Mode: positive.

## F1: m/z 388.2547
strong (>30%): 131.0706 [C6H11O3+] 87.0443 [C4H7O2+]
medium (5-30%): 344.1953 307.1751 [C14H27O7+ (loss of C2H11NO2)] 219.1230 175.0969 [C8H15O4+] 133.0863 [C6H13O3+] 89.0599 [C4H9O2+]
weak (<5%): 388.2570 [precursor] 370.2443 353.1242 353.0858 335.1132 307.0839 130.1594
Interpretation: [M+NH4]+ of C16H34O9; a weak lead is Octaethylene glycol, OCCOCCOCCOCCOCCOCCOCCOCCO or something close to it. Likely class: Organooxygen compounds. Estimated probability 0.64. It comes off at 3.0 min.
Chance of each structure for C16H34O9 [M+NH4]+: Octaethylene glycol, OCCOCCOCCOCCOCCOCCOCCOCCO (32%); none of these (68%)

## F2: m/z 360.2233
strong (>30%): 87.0442 [C4H7O2+]
medium (5-30%): 307.1740 219.1228 175.0969 [C8H15O4+ (loss of C6H19NO5)] 131.0704 [C6H11O3+] 113.0597 [C6H9O2+] 89.0598 [C4H9O2+]
weak (<5%): 360.2247 [precursor] 117.0912
Interpretation: Best ion formula, uncertain: C14H34NO9+. Another ion of the same compound would help confirm this. Estimated probability 0.77. It comes off at 3.0 min.

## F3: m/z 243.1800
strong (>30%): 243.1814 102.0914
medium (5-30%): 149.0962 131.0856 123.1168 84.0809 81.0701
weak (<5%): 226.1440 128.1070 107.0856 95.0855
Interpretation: Low-mass fragments fit 102.0914 C5H12NO+, 84.0809 C5H10N+. No confident formula. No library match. It comes off at 2.8 min.

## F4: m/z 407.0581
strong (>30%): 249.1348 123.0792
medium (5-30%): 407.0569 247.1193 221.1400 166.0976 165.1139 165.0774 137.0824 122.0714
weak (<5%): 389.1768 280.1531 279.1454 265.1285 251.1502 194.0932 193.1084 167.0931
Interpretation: Low-mass fragments fit 166.0976 C8H12N3O+, 165.1139 C8H13N4+, 137.0824 C6H9N4+, 122.0714 C6H8N3+. No confident formula. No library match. It comes off at 3.1 min.

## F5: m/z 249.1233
strong (>30%): 249.1238 [precursor] 231.1131 [C13H15N2O2+ (loss of H2O)]
medium (5-30%): 216.0898 203.1185 [C12H15N2O+ (loss of CH2O2)]
weak (<5%): 188.0944
Interpretation: Likely formula C13H16N2O3 ([M+H]+, ion C13H17N2O3+). Estimated probability 0.74. It comes off at 2.9 min.
Chance of each structure for C13H16N2O3 [M+H]+: CC1=C(N2CC2)C(=O)C(CCO)=C(N2CC2)C1=O (7%); Cc1c(CO)c2c(n1C)C(=O)C=C(N(C)C)C2=O (7%); none of these (86%)

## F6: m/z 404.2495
strong (>30%): 87.0442 [C4H7O2+]
medium (5-30%): 351.2030 [C16H31O8+ (loss of 2 H2O + NH3)] 175.0965 [C8H15O4+] 133.0862 [C6H13O3+] 131.0704 [C6H11O3+] 113.0598 [C6H9O2+] 89.0598 [C4H9O2+]
weak (<5%): 219.1235 157.0869 95.0492
Interpretation: Best ion formula, uncertain: C16H38NO10+. Another ion of the same compound would help confirm this. Estimated probability 0.63. It comes off at 3.3 min.

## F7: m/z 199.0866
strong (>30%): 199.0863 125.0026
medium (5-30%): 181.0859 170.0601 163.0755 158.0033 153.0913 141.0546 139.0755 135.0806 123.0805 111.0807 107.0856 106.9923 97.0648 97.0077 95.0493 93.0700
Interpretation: Best ion formula, uncertain: C12H11N2O+. This scan alone may not settle the call. It comes off at 3.1 min.

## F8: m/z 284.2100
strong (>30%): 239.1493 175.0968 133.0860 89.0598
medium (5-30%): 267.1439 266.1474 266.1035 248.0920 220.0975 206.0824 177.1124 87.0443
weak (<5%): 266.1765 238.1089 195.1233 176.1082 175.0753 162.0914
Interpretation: No confident formula. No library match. It comes off at 3.2 min.

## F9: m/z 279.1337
strong (>30%): 147.0919 [C9H11N2+ (loss of C5H8O4)]
medium (5-30%): 279.1331 [precursor] 247.1082 [C13H15N2O3+ (loss of CH4O)] 247.0714 203.1182 [C12H15N2O+ (loss of C2H4O3)]
Interpretation: [M+H]+ of C14H18N2O4; best candidate, uncertain: alpha-ribazole, Cc1cc2ncn(C3OC(CO)C(O)C3O)c2cc1C. Likely class: Nucleoside and nucleotide analogues. Estimated probability 0.69. It comes off at 3.3 min.
Chance of each structure for C14H18N2O4 [M+H]+: alpha-ribazole, Cc1cc2ncn(C3OC(CO)C(O)C3O)c2cc1C (69%); none of these (31%)

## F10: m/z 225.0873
strong (>30%): 225.0881 [precursor] 98.0966
medium (5-30%): 207.0771 [C10H11N2O3+ (loss of H2O)] 181.0763 180.0894 [C9H12N2O2+•] 179.0823 [C9H11N2O2+ (loss of CH2O2)] 161.0714 [C9H9N2O+ (loss of CH2O2 + H2O)]
weak (<5%): 189.0677 179.1053 165.0912 161.0959 147.0808 137.0599 [C8H9O2+ (loss of C2H4N2O2)] 133.0764 [C8H9N2+ (loss of C2H4O4)] 123.0806 [C8H11O+ (loss of C2H2N2O3)] 119.0854 [C9H11+ (loss of CH2N2O4)] 109.0652 [C7H9O+ (loss of C3H4N2O3)] 81.0702 [C6H9+ (loss of C4H4N2O4)]
Interpretation: Likely formula C10H12N2O4 ([M+H]+, ion C10H13N2O4+). Estimated probability 0.89. It comes off at 3.0 min.

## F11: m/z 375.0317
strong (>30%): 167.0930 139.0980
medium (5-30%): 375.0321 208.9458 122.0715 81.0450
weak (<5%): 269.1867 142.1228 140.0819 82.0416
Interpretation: Low-mass fragments fit 167.0930 C7H11N4O+, 139.0980 C6H11N4+, 122.0715 C6H8N3+, 81.0450 C4H5N2+. Formula candidates: C16H12ClN4O3S+ (86% of fragment height). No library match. It comes off at 3.2 min.

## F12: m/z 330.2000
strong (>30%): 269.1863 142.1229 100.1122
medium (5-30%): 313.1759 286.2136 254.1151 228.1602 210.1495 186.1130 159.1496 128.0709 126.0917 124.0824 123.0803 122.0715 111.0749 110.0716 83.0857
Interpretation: Low-mass fragments fit 159.1496 C8H19N2O+, 142.1229 C8H16NO+, 128.0709 C6H10NO2+, 126.0917 C7H12NO+, 123.0803 C8H11O+, 122.0715 C6H8N3+, 110.0716 C5H8N3+, 100.1122 C6H14N+, 83.0857 C6H11+. No confident formula. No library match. It comes off at 3.1 min.

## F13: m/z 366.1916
strong (>30%): 366.1918 [precursor]
medium (5-30%): 348.1773 155.0705 [C8H11O3+] 124.0759 [C7H10NO+]
weak (<5%): 348.1082 330.1709 [C19H24NO4+ (loss of 2 H2O)] 322.2015 [C18H28NO4+ (loss of CO2)] 306.1700 [C17H24NO4+ (loss of C2H4O2)] 165.0914 [C10H13O2+] 161.0965 [C11H13O+] 147.0807 [C10H11O+] 137.0600 [C8H9O2+] 119.0856 [C9H11+] 109.0649 [C7H9O+] 95.0492 [C6H7O+] 93.0700 [C7H9+] 91.0544 [C7H7+] 83.0494 [C5H7O+]
Interpretation: Best ion formula, uncertain: C19H28NO6+. Estimated probability 0.65. It comes off at 2.9 min.

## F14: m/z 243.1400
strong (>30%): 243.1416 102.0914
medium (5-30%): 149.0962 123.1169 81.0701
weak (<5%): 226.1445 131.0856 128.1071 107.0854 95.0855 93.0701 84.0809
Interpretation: Low-mass fragments fit 149.0962 C10H13O+, 123.1169 C9H15+, 81.0701 C6H9+. No confident formula. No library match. It comes off at 2.8 min.

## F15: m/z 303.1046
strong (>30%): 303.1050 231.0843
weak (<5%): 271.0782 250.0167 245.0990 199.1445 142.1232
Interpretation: Formula candidates: C11H20NaO8+ (68% of fragment height). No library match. It comes off at 3.1 min.

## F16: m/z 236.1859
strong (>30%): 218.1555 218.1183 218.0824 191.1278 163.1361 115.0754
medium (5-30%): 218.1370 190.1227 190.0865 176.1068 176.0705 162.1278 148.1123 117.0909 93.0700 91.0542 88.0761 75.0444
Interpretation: Best ion formula, uncertain: C11H26NO4+. This scan alone may not settle the call. It comes off at 3.1 min.

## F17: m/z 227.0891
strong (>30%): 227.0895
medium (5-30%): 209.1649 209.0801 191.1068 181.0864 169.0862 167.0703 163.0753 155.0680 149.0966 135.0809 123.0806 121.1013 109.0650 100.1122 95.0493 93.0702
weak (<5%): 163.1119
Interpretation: No confident formula. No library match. It comes off at 3.2 min.

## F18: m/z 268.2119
strong (>30%): 223.1544 [C10H23O5+ (loss of C2H7N)] 103.0755 [C5H11O2+ (loss of C7H19NO3)] 89.0598 [C4H9O2+ (loss of C8H21NO3)]
medium (5-30%): 250.1802 250.1445 250.1066 205.1443 [C10H21O4+ (loss of C2H9NO)] 165.1125 [C7H17O4+ (loss of C5H13NO)] 147.1017 [C7H15O3+ (loss of C5H15NO2)] 117.0913 [C6H13O2+ (loss of C6H17NO3)] 107.0703 [C4H11O3+ (loss of C8H19NO2)]
weak (<5%): 161.1171
Interpretation: Likely formula C12H26O5 ([M+NH4]+, ion C12H30NO5+). Likely class: Organooxygen compounds. Estimated probability 0.88. It comes off at 3.2 min.

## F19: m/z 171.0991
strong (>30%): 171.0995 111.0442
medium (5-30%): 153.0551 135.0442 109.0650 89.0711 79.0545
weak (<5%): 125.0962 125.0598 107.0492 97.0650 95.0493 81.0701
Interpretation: Low-mass fragments fit 111.0442 C6H7O2+. No confident formula. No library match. It comes off at 3.1 min.

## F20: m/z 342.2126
strong (>30%): 297.1540 [C12H25O8+ (loss of C2H7N)] 133.0860 [C6H13O3+] 122.0714 103.0391 [C4H7O3+] 89.0598 [C4H9O2+] 87.0442 [C4H7O2+]
medium (5-30%): 342.2172 279.1441 [C12H23O7+ (loss of C2H9NO)] 269.1595 [C11H25O7+ (loss of C3H7NO)] 251.1491 [C11H23O6+ (loss of C3H9NO2)] 191.0914 177.1123 [C8H17O4+ (loss of C6H15NO4)] 175.0969 [C8H15O4+ (loss of C6H17NO4)] 163.0970 [C7H15O4+ (loss of C7H17NO4)] 147.0655 [C6H11O4+ (loss of C8H21NO4)] 139.0981 131.0704 [C6H11O3+] 123.0794
Interpretation: [M+NH4]+ of C14H28O8; a weak lead is CCOC(=O)COCCOCCOCCOCCOCCO or something close to it. Estimated probability 0.51. It comes off at 3.0 min.
Chance of each structure for C14H28O8 [M+NH4]+: CCOC(=O)COCCOCCOCCOCCOCCO (42%); none of these (58%)

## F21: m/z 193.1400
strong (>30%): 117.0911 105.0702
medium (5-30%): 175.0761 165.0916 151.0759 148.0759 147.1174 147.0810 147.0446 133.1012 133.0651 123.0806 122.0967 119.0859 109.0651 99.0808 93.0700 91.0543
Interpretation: No confident formula. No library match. It comes off at 3.3 min.

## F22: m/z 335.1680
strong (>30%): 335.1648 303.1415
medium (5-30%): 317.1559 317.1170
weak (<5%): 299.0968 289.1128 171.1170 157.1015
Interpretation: Mass differences fit CH4O to 303.1415. Formula candidates: C19H27O3S+ (51% of fragment height). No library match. It comes off at 3.1 min.

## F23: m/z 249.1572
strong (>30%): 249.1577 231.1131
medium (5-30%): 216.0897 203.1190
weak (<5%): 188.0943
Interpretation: The ion is C12H22N2NaO2+. Another ion of the same compound would help confirm this. It comes off at 2.8 min.

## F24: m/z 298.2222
strong (>30%): 253.1648 [C11H25O6+ (loss of C2H7N)] 195.1230 [C8H19O5+ (loss of C5H13NO)] 133.0861 [C6H13O3+ (loss of C7H19NO3)] 89.0599 [C4H9O2+]
medium (5-30%): 280.1554 280.1184 280.0829 262.1092 224.1290 177.1128 151.0968 [C6H15O4+ (loss of C7H17NO2)] 103.0758 [C5H11O2+ (loss of C8H21NO4)] 99.0442 [C5H7O2+ (loss of C8H25NO4)] 87.0442 [C4H7O2+]
weak (<5%): 280.1904 234.1126 192.1024 175.0975
Interpretation: Best ion formula, uncertain: C13H32NO6+. Estimated probability 0.61. It comes off at 3.0 min.

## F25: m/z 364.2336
strong (>30%): 346.2233 [C17H32NO6+ (loss of H2O)] 102.0551 [C4H8NO2+]
medium (5-30%): 328.2123 [C17H30NO5+ (loss of 2 H2O)] 120.0657 [C4H10NO3+]
weak (<5%): 147.1167 133.1017 93.0700
Interpretation: Best ion formula, uncertain: C17H34NO7+. Estimated probability 0.76. It comes off at 3.1 min.

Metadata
Species: Pseudo-nitzschia subpacifica
Acquired on: Q-Exactive
Study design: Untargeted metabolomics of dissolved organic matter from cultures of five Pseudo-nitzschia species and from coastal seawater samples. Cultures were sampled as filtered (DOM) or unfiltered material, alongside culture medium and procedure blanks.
Sample metadata: extract: filtered (DOM); material: culture dissolved organic matter
Project: Pseudonitzschia Metabolomes
